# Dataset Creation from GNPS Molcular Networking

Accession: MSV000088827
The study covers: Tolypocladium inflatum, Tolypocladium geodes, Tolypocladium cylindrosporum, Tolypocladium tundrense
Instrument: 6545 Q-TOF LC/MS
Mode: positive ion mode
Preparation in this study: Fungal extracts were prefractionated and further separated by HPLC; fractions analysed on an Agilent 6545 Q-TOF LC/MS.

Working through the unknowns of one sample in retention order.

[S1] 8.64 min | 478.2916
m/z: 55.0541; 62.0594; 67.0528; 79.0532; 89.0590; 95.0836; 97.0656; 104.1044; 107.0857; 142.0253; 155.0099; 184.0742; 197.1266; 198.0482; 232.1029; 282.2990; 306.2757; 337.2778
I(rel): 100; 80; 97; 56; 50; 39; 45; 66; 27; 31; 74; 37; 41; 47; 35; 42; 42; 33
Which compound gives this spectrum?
The ion is C23H45NO7P+.

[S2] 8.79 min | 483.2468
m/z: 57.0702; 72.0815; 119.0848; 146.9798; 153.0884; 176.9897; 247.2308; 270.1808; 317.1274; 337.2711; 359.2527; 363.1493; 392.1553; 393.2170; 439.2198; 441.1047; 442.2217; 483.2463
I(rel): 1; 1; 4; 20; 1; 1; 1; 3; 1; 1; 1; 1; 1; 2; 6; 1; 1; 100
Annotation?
Low-mass fragments fit 119.0848 C9H11+, 72.0815 C4H10N+, 57.0702 C4H9+.

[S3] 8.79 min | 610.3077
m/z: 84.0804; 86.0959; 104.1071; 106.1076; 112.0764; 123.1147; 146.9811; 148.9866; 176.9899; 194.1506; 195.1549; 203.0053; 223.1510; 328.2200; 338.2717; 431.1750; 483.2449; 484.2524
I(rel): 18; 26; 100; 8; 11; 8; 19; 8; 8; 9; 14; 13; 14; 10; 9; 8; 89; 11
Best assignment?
Low-mass fragments fit 112.0764 C6H10NO+, 104.1071 C5H14NO+, 86.0959 C5H12N+, 84.0804 C5H10N+. Commonly read as 104.1071 (choline), 86.0959 (leucine or isoleucine immonium), 84.0804 (lysine or pipecolate immonium), though other structures fit.

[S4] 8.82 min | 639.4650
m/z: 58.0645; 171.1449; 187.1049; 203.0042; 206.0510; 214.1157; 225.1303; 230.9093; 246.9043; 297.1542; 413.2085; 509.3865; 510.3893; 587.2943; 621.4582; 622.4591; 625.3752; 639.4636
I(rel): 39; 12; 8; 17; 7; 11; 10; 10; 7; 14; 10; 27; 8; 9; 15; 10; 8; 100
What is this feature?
Low-mass fragments fit 58.0645 C3H8N+.

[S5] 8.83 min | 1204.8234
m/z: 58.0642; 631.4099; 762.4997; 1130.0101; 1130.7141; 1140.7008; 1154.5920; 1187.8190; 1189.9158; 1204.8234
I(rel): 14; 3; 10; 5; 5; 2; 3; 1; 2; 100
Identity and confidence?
Best ion formula, uncertain: C61H110N11O13+. (p = 0.63).
Peak assignments: 58.0642: C3H8N+; 1204.8234: C61H110N11O13+ (precursor)
Possible structures for C61H109N11O13 [M+H]+ (probability): Leucinostatin B, CCC(=O)CC(O)CC(C)CC(NC(=O)C1CC(C)CN1C(=O)C=CC(C)CC)C(=O)NC(C(=O)NC(C)(C)C(=O)NC(CC(C)C)C(=O)NC(CC(C)C)C(=O)NC(C)(C)C(=O)NC(C)(C)C(=O)NCCC(=O)NC(C)CNC)C(O)C(C)C (0.20); CC=CCC(C)C(O)C1C(=O)NC(CC)C(=O)N(C)CC(=O)N(C)C(CC(C)C)C(=O)NC(C(C)O)C(=O)N(C)C(CC(C)C)C(=O)NC(C)C(=O)NC(C)C(=O)N(C)C(CC(C)C)C(=O)N(C)C(CC(C)C)C(=O)N(C)C(C(C)C)C(=O)N1C (0.07); CCC1NC(=O)C(C(O)C(C)CC=CO)N(C)C(=O)C(C(C)C)N(C)C(=O)C(CC(C)C)N(C)C(=O)C(CC(C)C)N(C)C(=O)C(C)NC(=O)C(C)NC(=O)C(CC(C)C)N(C)C(=O)C(C(C)C)NC(=O)C(CC(C)C)N(C)C(=O)CN(C)C1=O (0.04); CC=CCC(C)C(O)C1C(=O)NC(CC)C(=O)N(C)CC(=O)N(C)C(CC(C)C)C(=O)NC(C(C)C)C(=O)N(C)C(CC(C)C)C(=O)NC(C)C(=O)NC(C)C(=O)N(C)C(CC(C)C)C(=O)N(C)C(CC(C)C)C(=O)N(C)C(C(C)O)C(=O)N1C (0.04); CC=CCC(C)C(O)C1C(=O)NC(CC)C(=O)N(C)C(OC)C(=O)N(C)C(CC(C)C)C(=O)NC(C(C)C)C(=O)N(C)C(CC(C)C)C(=O)NC(C)C(=O)NC(=O)N(C)C(CC(C)C)C(=O)N(C)C(CC(C)C)C(=O)N(C)C(C(C)C)C(=O)N1C (0.04); something else (0.61)

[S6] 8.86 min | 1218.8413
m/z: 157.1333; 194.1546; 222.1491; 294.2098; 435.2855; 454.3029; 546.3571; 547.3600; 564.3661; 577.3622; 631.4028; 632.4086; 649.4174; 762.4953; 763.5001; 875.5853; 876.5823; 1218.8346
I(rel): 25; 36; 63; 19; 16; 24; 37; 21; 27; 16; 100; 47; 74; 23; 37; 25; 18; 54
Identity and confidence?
Tentatively Leucinostatin A, CCC(=O)CC(O)CC(C)CC(NC(=O)C1CC(C)CN1C(=O)C=CC(C)CC)C(=O)NC(C(=O)NC(C)(C)C(=O)NC(CC(C)C)C(=O)NC(CC(C)C)C(=O)NC(C)(C)C(=O)NC(C)(C)C(=O)NCCC(=O)NC(C)CN(C)C)C(O)C(C)C or a related isomer (C62H111N11O13, [M+H]+).

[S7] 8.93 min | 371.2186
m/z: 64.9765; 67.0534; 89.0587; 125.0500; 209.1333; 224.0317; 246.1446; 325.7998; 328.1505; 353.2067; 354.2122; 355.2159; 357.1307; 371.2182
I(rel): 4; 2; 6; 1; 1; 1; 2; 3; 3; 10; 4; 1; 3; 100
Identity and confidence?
Best ion formula, uncertain: C21H32NaO4+.

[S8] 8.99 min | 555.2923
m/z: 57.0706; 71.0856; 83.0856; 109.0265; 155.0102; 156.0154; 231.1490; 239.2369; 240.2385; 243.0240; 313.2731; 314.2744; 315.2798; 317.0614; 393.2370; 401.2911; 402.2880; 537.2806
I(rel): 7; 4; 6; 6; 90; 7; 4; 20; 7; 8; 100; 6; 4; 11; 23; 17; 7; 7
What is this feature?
Probably LPI 16:0, C25H49O12P, as [M+H-H2O]+. (p = 0.79).
Peak assignments: 57.0706: C4H9+; 83.0856: C6H11+; 155.0102: C3H8O5P+; 239.2369: C16H31O+; 313.2731: C19H37O3+; 317.0614: C9H18O10P+; 401.2911: C22H41O6+; 537.2806: C25H46O10P+

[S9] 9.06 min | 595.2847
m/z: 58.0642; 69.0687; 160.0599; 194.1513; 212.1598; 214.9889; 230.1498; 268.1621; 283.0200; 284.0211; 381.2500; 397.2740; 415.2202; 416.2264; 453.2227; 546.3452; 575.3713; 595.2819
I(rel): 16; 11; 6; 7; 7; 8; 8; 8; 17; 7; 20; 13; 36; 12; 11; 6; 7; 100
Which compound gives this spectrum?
A weak lead: LPI 16:0, C25H49O12P, [M+Na]+. A better scan would help confirm this. (p = 0.54).
Peak assignments: 415.2202: C19H37NaO6P+; 595.2819: C25H49NaO12P+ (precursor)

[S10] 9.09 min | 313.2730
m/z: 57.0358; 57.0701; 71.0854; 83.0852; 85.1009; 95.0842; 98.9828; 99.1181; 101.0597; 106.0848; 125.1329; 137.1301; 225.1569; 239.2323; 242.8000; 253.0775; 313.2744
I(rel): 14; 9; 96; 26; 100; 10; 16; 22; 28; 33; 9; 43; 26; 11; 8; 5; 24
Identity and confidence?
The ion is C19H37O3+. (p = 0.98).
Peak assignments: 57.0701: C4H9+; 71.0854: C5H11+; 83.0852: C6H11+; 85.1009: C6H13+; 101.0597: C5H9O2+; 125.1329: C9H17+; 313.2744: C19H37O3+ (precursor)

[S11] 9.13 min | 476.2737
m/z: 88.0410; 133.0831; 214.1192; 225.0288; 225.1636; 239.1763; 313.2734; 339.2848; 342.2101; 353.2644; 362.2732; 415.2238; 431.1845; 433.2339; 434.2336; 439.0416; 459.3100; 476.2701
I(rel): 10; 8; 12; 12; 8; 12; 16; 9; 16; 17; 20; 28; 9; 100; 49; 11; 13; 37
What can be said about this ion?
Probably LPE 16:0, C21H44NO7P, as [M+Na]+. (p = 0.80).
Peak assignments: 225.1636: C17H21+; 313.2734: C19H37O3+; 339.2848: C19H40NaO3+; 353.2644: C19H38NaO4+; 415.2238: C19H37NaO6P+; 433.2339: C19H39NaO7P+; 476.2701: C21H44NNaO7P+ (precursor)

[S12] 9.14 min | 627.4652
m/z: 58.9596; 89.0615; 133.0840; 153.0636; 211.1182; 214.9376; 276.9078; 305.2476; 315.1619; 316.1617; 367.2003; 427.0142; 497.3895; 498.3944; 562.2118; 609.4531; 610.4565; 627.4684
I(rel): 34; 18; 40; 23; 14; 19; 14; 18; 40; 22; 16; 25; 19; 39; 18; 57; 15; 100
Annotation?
Neutral losses: H2O to 609.4531.

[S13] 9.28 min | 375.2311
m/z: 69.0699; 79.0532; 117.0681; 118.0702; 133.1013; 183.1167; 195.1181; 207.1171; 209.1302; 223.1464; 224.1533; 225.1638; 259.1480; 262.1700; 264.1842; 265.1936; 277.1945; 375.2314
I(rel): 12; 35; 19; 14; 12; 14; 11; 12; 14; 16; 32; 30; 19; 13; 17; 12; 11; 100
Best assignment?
Low-mass fragments fit 133.1013 C10H13+, 69.0699 C5H9+.

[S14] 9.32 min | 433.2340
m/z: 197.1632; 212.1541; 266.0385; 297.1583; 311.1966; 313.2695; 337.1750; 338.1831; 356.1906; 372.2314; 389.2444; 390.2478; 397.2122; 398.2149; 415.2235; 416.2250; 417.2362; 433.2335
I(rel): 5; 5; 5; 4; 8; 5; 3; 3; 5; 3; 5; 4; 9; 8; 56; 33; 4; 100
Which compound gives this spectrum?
Neutral losses: H2O to 415.2235, 2 H2O to 397.2122.

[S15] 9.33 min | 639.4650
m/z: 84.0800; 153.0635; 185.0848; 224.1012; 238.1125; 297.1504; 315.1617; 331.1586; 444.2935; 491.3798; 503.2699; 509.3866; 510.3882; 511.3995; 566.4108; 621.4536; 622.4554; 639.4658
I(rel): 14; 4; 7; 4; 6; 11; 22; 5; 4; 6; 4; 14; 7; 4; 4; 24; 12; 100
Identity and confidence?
Neutral losses: H2O to 621.4536. Low-mass fragments fit 84.0800 C5H10N+. Commonly read as 84.0800 (lysine or pipecolate immonium), though other structures fit.

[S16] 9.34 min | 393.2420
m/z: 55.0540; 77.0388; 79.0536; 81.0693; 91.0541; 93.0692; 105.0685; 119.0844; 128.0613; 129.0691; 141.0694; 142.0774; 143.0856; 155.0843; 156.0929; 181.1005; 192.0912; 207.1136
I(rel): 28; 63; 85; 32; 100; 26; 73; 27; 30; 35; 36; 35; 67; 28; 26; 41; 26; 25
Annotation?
Best ion formula, uncertain: C26H33O3+. (p = 0.58).
Peak assignments: 55.0540: C4H7+; 77.0388: C6H5+; 79.0536: C6H7+; 81.0693: C6H9+; 91.0541: C7H7+; 93.0692: C7H9+; 119.0844: C9H11+; 128.0613: C10H8+•; 129.0691: C10H9+; 141.0694: C11H9+; 142.0774: C11H10+•; 143.0856: C11H11+; 155.0843: C12H11+; 156.0929: C12H12+•; 181.1005: C14H13+

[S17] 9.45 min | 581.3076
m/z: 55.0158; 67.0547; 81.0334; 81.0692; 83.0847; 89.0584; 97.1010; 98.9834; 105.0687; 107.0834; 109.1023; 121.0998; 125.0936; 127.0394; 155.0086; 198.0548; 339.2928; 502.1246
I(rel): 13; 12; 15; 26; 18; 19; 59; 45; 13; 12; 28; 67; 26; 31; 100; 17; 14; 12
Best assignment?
Best ion formula, uncertain: C32H46NaO8+. (p = 0.60).
Peak assignments: 55.0158: CH4NaO+; 67.0547: C5H7+; 81.0334: C5H5O+; 81.0692: C6H9+; 83.0847: C6H11+; 97.1010: C7H13+; 105.0687: C8H9+; 125.0936: C6H14NaO+; 127.0394: C6H7O3+

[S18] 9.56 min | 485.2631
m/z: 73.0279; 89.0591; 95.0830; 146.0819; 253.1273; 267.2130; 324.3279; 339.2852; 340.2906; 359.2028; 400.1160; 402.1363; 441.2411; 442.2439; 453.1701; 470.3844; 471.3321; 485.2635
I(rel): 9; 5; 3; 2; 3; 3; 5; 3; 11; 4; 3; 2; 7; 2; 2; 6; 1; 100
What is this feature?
Low-mass fragments fit 146.0819 C6H12NO3+, 89.0591 C4H9O2+, 73.0279 C3H5O2+. Commonly read as 89.0591 (polyethylene glycol unit), though other structures fit. Formula candidates: C23H43NaO7P+ 0.12.

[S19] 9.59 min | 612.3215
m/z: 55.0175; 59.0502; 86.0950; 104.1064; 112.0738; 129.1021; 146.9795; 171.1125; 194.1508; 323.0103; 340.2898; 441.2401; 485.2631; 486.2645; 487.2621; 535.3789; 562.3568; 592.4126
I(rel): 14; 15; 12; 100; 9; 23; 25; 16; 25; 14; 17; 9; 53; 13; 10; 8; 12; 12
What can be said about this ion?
Low-mass fragments fit 104.1064 C5H14NO+, 55.0175 C3H3O+. Commonly read as 104.1064 (choline), though other structures fit.

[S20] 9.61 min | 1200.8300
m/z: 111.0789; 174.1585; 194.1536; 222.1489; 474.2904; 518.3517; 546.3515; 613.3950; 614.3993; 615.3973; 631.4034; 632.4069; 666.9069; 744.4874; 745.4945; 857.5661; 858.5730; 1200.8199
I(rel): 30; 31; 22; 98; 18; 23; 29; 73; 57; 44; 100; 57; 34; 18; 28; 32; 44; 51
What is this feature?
The ion is C62H110N11O12+. Class: Peptidomimetics. (p = 1.00).
Peak assignments: 194.1536: C12H20NO+; 222.1489: C13H20NO2+; 1200.8199: C62H110N11O12+ (precursor)

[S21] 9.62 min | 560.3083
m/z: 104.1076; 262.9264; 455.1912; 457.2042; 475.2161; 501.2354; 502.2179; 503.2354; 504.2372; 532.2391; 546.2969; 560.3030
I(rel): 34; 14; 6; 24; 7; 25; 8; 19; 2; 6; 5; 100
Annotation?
Neutral losses: C3H9N to 501.2354. Low-mass fragments fit 104.1076 C5H14NO+. Commonly read as 104.1076 (choline), though other structures fit.

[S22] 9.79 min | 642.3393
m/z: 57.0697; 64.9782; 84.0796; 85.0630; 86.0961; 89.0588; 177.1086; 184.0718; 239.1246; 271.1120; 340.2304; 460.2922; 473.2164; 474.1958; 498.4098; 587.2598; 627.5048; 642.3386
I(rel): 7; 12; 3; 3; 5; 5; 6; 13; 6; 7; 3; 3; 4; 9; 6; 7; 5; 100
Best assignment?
Low-mass fragments fit 89.0588 C4H9O2+, 86.0961 C5H12N+, 57.0697 C4H9+. Commonly read as 89.0588 (polyethylene glycol unit), though other structures fit.

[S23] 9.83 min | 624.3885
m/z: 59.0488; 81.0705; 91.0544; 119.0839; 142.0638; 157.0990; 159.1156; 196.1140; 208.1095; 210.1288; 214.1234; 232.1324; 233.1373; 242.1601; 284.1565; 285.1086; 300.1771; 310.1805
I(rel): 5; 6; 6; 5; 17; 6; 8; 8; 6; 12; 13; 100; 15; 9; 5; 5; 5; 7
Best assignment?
Best ion formula, uncertain: C37H54NO7+. (p = 0.83).
Peak assignments: 59.0488: C3H7O+; 81.0705: C6H9+; 91.0544: C7H7+; 159.1156: C12H15+; 210.1288: C15H16N+; 214.1234: C14H16NO+; 232.1324: C14H18NO2+; 310.1805: C20H24NO2+

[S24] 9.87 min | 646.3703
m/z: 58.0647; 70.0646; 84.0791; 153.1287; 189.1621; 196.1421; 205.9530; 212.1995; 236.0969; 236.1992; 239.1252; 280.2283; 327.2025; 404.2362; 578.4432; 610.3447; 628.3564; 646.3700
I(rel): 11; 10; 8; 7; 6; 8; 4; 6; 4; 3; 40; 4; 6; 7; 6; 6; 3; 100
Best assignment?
Best ion formula, uncertain: C37H53NNaO7+. Another ion of the same compound would help confirm this. (p = 0.81).
Peak assignments: 58.0647: C3H8N+; 70.0646: C4H8N+; 212.1995: C13H26NO+; 239.1252: C11H20NaO4+; 280.2283: C17H30NO2+; 404.2362: C27H32O3+•; 628.3564: C37H51NNaO6+; 646.3700: C37H53NNaO7+ (precursor)

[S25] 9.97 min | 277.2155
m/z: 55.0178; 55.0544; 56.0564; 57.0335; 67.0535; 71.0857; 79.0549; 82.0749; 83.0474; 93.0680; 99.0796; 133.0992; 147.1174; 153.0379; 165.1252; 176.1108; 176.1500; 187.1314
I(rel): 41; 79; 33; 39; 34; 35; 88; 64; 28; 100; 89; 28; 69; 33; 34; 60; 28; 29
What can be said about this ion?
The ion is C18H29O2+.
